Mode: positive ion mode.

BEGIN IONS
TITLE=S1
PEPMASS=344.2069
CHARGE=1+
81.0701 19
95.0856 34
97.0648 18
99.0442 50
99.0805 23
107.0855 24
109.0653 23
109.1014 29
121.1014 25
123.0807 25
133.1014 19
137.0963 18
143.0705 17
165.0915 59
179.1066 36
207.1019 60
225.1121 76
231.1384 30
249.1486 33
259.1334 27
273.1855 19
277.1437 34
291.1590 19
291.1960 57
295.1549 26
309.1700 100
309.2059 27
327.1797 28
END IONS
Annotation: Ion formula probably C17H30NO6+. This scan alone may not settle the call. Confidence 0.82. Elutes at 7.5 min.
Fragment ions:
  327.1797: C17H27O6+ (NH3 lost)
  309.1700: C17H25O5+ (H2O + NH3 lost)
  295.1549: C16H23O5+ (CH7NO lost)
  291.1590: C17H23O4+ (2 H2O + NH3 lost)
  277.1437: C16H21O4+ (CH9NO2 lost)
  259.1334: C16H19O3+ (CH11NO3 lost)
  249.1486: C15H21O3+ (C2H9NO3 lost)
  231.1384: C15H19O2+
  225.1121: C12H17O4+
  179.1066: C11H15O2+
  165.0915: C10H13O2+
  143.0705: C7H11O3+
  137.0963: C9H13O+
  133.1014: C10H13+
  123.0807: C8H11O+
  109.1014: C8H13+
  109.0653: C7H9O+
  107.0855: C8H11+
  99.0805: C6H11O+
  99.0442: C5H7O2+
  97.0648: C6H9O+
  95.0856: C7H11+
  81.0701: C6H9+

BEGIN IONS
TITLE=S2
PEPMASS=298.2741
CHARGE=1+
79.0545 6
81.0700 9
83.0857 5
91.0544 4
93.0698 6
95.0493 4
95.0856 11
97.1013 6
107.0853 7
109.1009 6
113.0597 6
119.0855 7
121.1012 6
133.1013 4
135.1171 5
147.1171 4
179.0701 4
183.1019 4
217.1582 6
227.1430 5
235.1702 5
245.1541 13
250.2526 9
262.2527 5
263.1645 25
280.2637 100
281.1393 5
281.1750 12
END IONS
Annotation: C18H36NO2+; most likely C18H35NO2 as [M+H]+. No structure assigned. Confidence 0.84. Elutes at 8.1 min.
Fragment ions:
  280.2637: C18H34NO+ (H2O lost)
  262.2527: C18H32N+ (2 H2O lost)
  250.2526: C17H32N+ (CH4O2 lost)
  147.1171: C11H15+
  135.1171: C10H15+
  133.1013: C10H13+
  119.0855: C9H11+
  113.0597: C6H9O2+
  109.1009: C8H13+
  107.0853: C8H11+
  97.1013: C7H13+
  95.0856: C7H11+
  95.0493: C6H7O+
  93.0698: C7H9+
  83.0857: C6H11+
  81.0700: C6H9+
  79.0545: C6H7+

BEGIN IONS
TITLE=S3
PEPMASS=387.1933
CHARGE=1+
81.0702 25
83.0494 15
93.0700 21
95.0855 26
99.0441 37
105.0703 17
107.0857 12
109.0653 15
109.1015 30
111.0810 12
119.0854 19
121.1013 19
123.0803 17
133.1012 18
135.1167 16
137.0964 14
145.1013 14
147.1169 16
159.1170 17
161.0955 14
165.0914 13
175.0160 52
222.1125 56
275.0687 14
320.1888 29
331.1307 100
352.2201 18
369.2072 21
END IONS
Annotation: Mass differences fit C4H8 to 331.1307. Fragments with one fitting formula: 165.0914 C10H13O2+, 159.1170 C12H15+, 147.1169 C11H15+, 145.1013 C11H13+, 137.0964 C9H13O+, 135.1167 C10H15+, 133.1012 C10H13+, 123.0803 C8H11O+, 119.0854 C9H11+, 111.0810 C7H11O+, 109.1015 C8H13+, 109.0653 C7H9O+, 107.0857 C8H11+, 105.0703 C8H9+, 99.0441 C5H7O2+, 95.0855 C7H11+, 93.0700 C7H9+, 83.0494 C5H7O+, 81.0702 C6H9+. Elutes at 8.9 min.

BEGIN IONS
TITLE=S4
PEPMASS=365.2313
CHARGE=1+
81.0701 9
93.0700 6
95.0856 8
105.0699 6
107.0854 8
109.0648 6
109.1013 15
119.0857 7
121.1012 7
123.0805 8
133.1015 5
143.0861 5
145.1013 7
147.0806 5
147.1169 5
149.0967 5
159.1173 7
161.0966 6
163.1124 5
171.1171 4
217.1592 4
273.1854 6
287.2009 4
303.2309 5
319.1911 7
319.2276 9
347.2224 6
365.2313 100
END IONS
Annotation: Tentative formulas, best first: C21H33O5+ (96% of fragment height). Under C21H33O5+: main product ions: 347.2224 C21H31O4+, 319.2276 C20H31O3+, 319.1911 C19H27O4+, 287.2009 C19H27O2+, 273.1854 C18H25O2+, 217.1592 C15H21O+, 171.1171 C13H15+, 163.1124 C11H15O+, 161.0966 C11H13O+, 159.1173 C12H15+, 149.0967 C10H13O+, 147.1169 C11H15+, 147.0806 C10H11O+, 145.1013 C11H13+, 143.0861 C11H11+, 133.1015 C10H13+, 123.0805 C8H11O+, 119.0857 C9H11+, 109.1013 C8H13+, 109.0648 C7H9O+, 107.0854 C8H11+, 105.0699 C8H9+, 95.0856 C7H11+, 93.0700 C7H9+, 81.0701 C6H9+. Elutes at 9.1 min.

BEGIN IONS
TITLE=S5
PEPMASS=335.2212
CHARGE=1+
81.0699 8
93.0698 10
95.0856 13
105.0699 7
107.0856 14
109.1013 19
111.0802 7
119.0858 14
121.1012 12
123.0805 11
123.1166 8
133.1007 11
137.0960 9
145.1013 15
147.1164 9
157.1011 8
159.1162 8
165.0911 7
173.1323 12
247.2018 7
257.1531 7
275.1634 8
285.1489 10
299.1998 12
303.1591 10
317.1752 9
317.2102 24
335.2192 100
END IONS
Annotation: Mass differences fit H2O to 317.2102, 2 H2O to 299.1998. Fragments with one fitting formula: 173.1323 C13H17+, 165.0911 C10H13O2+, 157.1011 C12H13+, 145.1013 C11H13+, 137.0960 C9H13O+, 123.1166 C9H15+, 123.0805 C8H11O+, 119.0858 C9H11+, 111.0802 C7H11O+, 109.1013 C8H13+, 107.0856 C8H11+, 105.0699 C8H9+, 95.0856 C7H11+, 93.0698 C7H9+, 81.0699 C6H9+. Elutes at 9.1 min.

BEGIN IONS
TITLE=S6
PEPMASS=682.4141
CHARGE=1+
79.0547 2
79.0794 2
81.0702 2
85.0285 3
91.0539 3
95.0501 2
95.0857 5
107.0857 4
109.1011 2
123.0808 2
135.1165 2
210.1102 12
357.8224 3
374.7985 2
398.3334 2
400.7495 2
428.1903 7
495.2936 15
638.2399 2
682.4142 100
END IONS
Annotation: Fragments with one fitting formula: 135.1165 C10H15+, 123.0808 C8H11O+, 109.1011 C8H13+, 107.0857 C8H11+, 95.0857 C7H11+, 91.0539 C7H7+, 85.0285 C4H5O2+, 81.0702 C6H9+, 79.0547 C6H7+. Tentative formulas, best first: C34H61NNaO11+ (71% of fragment height). Elutes at 9.8 min.

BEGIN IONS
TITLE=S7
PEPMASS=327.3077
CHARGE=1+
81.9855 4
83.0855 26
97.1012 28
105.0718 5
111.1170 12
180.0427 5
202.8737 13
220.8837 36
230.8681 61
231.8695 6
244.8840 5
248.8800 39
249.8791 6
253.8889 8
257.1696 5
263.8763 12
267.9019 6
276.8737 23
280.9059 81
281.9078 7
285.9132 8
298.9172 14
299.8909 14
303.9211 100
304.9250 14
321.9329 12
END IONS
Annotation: Fragments with one fitting formula: 111.1170 C8H15+, 97.1012 C7H13+, 83.0855 C6H11+. Elutes at 14.3 min.

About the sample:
Source given for the study: environmental samples
Study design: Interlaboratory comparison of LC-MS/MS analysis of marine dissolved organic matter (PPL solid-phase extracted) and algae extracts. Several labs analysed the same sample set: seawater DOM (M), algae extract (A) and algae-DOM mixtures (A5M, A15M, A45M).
Method: laboratory 1
Extract: PPL solid-phase extraction
Material: algae extract 45% in marine DOM
Title: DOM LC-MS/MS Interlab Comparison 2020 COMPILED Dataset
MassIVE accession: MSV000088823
